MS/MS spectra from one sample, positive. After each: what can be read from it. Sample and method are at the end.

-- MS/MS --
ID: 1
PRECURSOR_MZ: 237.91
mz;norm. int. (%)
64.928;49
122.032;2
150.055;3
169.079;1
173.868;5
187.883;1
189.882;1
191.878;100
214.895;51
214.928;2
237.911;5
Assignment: Likely inorganic or metal-containing ion. Estimated probability 0.80. RT = 514 s

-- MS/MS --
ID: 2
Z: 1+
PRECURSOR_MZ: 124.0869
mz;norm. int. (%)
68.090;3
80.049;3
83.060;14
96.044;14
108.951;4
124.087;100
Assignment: Fragments with one fitting formula: 83.060 C4H7N2+, 80.049 C5H6N+. RT = 510 s

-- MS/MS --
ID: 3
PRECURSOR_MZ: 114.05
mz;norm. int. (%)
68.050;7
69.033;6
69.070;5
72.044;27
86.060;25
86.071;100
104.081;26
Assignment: Fragments with one fitting formula: 69.070 C5H9+. RT = 512 s

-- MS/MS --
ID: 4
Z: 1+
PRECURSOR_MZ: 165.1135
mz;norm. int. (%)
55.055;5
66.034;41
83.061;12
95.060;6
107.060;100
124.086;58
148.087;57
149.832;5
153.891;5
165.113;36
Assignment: Fragments with one fitting formula: 148.087 C8H10N3+, 107.060 C6H7N2+, 95.060 C5H7N2+, 83.061 C4H7N2+, 66.034 C4H4N+. RT = 505 s

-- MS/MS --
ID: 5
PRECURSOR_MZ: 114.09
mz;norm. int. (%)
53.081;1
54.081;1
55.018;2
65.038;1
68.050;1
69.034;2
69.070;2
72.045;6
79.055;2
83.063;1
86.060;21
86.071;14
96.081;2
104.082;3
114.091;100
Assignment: Fragments with one fitting formula: 96.081 C6H10N+, 86.071 C3H8N3+, 86.060 C4H8NO+, 72.045 C3H6NO+, 69.070 C5H9+, 69.034 C4H5O+, 68.050 C4H6N+, 55.018 C3H3O+. RT = 505 s

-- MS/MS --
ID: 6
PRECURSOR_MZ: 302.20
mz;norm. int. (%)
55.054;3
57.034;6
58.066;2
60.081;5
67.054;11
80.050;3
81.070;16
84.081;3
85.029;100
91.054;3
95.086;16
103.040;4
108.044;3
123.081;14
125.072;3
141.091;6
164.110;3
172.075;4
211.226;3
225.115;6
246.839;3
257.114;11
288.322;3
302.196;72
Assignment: Fragments with one fitting formula: 123.081 C8H11O+, 95.086 C7H11+, 85.029 C4H5O2+, 81.070 C6H9+, 67.054 C5H7+, 60.081 C3H10N+, 57.034 C3H5O+. Possible markers: 85.029 (the acylcarnitine marker). RT = 505 s

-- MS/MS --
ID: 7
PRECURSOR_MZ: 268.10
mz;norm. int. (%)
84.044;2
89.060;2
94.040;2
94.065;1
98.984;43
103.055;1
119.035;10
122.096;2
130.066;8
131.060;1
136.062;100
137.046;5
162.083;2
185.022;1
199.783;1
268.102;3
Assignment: Not annotated. RT = 504 s

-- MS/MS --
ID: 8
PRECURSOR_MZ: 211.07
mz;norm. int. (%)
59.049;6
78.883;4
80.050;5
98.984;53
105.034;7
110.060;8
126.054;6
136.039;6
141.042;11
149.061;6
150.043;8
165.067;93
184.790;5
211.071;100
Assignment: Fragments with one fitting formula: 110.060 C6H8NO+, 80.050 C5H6N+, 59.049 C3H7O+. RT = 510 s

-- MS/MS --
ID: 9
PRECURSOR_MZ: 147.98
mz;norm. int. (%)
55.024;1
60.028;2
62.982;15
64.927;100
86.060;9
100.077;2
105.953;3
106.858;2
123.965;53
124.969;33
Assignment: Likely inorganic or metal-containing ion. Estimated probability 0.80. RT = 504 s

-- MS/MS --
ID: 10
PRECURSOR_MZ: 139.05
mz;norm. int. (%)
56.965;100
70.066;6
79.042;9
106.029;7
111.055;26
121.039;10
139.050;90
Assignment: Fragments with one fitting formula: 111.055 C5H7N2O+, 70.066 C4H8N+. RT = 509 s

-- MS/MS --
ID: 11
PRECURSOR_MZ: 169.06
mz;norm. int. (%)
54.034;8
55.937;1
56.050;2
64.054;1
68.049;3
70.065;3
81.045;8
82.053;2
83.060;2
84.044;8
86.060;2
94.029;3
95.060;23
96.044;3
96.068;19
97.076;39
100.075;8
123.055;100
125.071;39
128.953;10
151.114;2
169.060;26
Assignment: Fragments with one fitting formula: 125.071 C6H9N2O+, 100.075 C5H10NO+, 97.076 C5H9N2+, 95.060 C5H7N2+, 84.044 C4H6NO+, 81.045 C4H5N2+, 54.034 C3H4N+. RT = 508 s

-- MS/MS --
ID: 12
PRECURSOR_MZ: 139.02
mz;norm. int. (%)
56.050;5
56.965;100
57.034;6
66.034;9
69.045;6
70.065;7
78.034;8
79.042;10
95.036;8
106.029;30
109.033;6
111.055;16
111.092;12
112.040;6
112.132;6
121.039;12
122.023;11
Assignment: Fragments with one fitting formula: 78.034 C5H4N+, 66.034 C4H4N+. RT = 512 s

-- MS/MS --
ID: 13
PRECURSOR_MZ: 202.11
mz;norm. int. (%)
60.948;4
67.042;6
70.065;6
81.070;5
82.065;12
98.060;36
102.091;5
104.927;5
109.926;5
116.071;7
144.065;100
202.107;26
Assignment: Fragments with one fitting formula: 82.065 C5H8N+, 81.070 C6H9+, 70.065 C4H8N+. RT = 508 s

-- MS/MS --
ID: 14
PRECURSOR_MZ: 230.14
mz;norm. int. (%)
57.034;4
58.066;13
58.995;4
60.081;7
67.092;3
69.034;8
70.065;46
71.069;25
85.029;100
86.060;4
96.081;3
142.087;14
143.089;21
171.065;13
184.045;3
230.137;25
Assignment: Fragments with one fitting formula: 142.087 C7H12NO2+, 85.029 C4H5O2+, 70.065 C4H8N+, 69.034 C4H5O+, 60.081 C3H10N+, 58.066 C3H8N+. Possible markers: 85.029 (the acylcarnitine marker), 70.065 (proline immonium). RT = 510 s

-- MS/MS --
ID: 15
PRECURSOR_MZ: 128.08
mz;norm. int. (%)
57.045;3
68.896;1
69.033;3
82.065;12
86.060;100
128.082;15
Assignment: Fragments with one fitting formula: 86.060 C4H8NO+, 82.065 C5H8N+. RT = 513 s

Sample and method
Sample origin: Homo sapiens
Mass spectrometer: Q Exactive
Preparation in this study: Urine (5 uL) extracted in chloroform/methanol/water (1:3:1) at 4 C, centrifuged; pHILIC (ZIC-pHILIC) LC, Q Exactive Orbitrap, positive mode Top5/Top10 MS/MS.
Smoking: NonSmoker
Extract: chloroform/methanol/water (1:3:1)
Material: urine
Method: pHILIC, Q Exactive, positive mode MS/MS
Clinical group: resistant hypertension patients
Study: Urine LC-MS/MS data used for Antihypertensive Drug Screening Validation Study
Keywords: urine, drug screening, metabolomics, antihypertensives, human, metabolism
